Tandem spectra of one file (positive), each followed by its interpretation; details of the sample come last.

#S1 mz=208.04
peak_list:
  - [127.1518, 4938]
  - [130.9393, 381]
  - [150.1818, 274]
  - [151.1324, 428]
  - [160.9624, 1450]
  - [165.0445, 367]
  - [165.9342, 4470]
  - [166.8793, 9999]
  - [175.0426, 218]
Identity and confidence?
Reads as inorganic or metal-containing ion. Retention 22.9 min.

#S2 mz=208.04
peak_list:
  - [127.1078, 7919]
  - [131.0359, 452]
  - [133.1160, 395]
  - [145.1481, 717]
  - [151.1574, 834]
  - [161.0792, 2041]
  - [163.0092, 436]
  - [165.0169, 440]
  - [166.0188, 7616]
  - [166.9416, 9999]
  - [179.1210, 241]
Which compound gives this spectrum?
Reads as inorganic or metal-containing ion. This scan alone may not settle the call. Retention 23.0 min.

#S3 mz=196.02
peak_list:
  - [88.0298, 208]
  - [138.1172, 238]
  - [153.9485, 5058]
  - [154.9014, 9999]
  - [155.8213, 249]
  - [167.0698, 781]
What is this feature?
Reads as inorganic or metal-containing ion. Retention 23.0 min.

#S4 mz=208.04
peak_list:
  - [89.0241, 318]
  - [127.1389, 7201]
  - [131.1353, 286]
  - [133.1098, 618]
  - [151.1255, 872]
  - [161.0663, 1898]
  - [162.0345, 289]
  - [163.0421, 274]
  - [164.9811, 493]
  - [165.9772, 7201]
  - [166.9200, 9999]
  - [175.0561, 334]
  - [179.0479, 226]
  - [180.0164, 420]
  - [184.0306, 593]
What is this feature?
Reads as inorganic or metal-containing ion. This scan alone may not settle the call. Retention 23.0 min.

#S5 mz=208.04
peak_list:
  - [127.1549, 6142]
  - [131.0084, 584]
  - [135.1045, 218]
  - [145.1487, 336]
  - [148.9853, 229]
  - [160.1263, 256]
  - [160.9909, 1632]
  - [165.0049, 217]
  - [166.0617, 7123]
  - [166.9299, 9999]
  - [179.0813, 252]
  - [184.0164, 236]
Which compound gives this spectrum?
Reads as inorganic or metal-containing ion. This scan alone may not settle the call. Retention 23.0 min.

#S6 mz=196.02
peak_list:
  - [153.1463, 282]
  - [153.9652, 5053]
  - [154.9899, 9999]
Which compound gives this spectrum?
Reads as inorganic or metal-containing ion. This scan alone may not settle the call. Retention 23.0 min.

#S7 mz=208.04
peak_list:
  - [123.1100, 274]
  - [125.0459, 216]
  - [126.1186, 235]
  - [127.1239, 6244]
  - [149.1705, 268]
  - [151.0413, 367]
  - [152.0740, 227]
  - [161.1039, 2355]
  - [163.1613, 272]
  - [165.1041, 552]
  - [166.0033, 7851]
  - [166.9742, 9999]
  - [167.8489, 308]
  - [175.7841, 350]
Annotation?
Reads as inorganic or metal-containing ion. This scan alone may not settle the call. Retention 23.0 min.

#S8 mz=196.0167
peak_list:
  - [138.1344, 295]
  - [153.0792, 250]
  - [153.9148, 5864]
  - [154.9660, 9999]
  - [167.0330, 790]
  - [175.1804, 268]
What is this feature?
Reads as inorganic or metal-containing ion. Retention 23.0 min.

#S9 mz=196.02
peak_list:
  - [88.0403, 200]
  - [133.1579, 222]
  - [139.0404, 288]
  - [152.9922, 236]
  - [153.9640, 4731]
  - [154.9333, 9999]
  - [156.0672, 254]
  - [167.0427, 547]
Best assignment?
Reads as inorganic or metal-containing ion. This scan alone may not settle the call. Retention 23.0 min.

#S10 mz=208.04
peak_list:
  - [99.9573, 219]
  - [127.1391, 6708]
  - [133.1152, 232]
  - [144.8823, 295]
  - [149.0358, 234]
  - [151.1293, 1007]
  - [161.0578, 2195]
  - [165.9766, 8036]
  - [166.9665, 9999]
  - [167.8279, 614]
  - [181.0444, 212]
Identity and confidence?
Reads as inorganic or metal-containing ion. This scan alone may not settle the call. Retention 23.1 min.

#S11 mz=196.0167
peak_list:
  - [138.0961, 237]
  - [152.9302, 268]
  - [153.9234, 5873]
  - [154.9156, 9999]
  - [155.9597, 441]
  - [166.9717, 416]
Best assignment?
Reads as inorganic or metal-containing ion. Retention 23.1 min.

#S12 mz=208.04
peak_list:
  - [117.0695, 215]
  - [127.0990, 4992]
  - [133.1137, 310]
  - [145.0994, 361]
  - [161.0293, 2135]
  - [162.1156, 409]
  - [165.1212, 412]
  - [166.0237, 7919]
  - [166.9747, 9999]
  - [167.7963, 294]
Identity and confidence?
Reads as inorganic or metal-containing ion. This scan alone may not settle the call. Retention 23.1 min.

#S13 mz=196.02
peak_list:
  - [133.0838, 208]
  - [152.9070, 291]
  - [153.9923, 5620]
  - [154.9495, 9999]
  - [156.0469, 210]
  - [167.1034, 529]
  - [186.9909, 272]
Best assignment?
Reads as inorganic or metal-containing ion. This scan alone may not settle the call. Retention 23.1 min.

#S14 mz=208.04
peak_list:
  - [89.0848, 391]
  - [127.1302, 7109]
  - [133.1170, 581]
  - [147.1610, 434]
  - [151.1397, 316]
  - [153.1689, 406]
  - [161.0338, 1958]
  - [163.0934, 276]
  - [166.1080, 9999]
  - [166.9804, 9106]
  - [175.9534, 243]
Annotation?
Reads as inorganic or metal-containing ion. This scan alone may not settle the call. Retention 23.1 min.

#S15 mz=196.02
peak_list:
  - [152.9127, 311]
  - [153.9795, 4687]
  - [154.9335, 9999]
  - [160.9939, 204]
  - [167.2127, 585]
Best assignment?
Reads as inorganic or metal-containing ion. Retention 23.1 min.

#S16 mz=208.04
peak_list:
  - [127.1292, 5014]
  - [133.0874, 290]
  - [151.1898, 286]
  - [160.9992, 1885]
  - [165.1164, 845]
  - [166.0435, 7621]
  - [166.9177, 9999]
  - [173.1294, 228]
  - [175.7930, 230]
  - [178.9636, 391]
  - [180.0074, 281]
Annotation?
Reads as inorganic or metal-containing ion. This scan alone may not settle the call. Retention 23.1 min.

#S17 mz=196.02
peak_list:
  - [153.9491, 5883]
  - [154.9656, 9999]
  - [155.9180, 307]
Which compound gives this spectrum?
Reads as inorganic or metal-containing ion. Retention 23.1 min.

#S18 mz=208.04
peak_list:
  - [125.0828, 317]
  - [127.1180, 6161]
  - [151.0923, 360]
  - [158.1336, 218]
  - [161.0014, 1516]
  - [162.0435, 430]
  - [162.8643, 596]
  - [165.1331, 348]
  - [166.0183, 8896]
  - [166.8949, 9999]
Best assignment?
Reads as inorganic or metal-containing ion. This scan alone may not settle the call. Retention 23.1 min.

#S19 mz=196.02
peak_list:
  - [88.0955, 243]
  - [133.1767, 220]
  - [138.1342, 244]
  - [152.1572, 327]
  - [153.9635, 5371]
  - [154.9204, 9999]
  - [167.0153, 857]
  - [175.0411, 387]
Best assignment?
Reads as inorganic or metal-containing ion. This scan alone may not settle the call. Retention 23.1 min.

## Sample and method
Species: Thalassiosira pseudonana
MS platform: Thermo Scientific LTQ FT Ultra
Preparation in this study: Extracts reconstituted in 90:10 water:acetonitrile; reverse-phase Synergi Fusion-RP column; LTQ FT Ultra, ESI positive, m/z 100-1000.
Method: reverse phase LC, LTQ FT Ultra, ESI positive
Extract: 90:10 water:acetonitrile
Project: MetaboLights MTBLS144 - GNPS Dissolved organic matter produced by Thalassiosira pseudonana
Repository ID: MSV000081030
